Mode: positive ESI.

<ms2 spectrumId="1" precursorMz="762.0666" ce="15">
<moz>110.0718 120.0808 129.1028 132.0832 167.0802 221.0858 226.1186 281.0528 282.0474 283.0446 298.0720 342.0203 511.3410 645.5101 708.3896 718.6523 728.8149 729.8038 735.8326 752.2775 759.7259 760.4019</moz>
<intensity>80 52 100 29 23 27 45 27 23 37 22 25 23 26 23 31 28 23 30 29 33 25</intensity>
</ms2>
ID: By mass alone: 129.1028 C6H13N2O+, 120.0808 C8H10N+, 110.0718 C5H8N3+. The spectrum may be mixed. RT = 14.9 min

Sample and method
Instrument: Waters SYNAPT G2-S
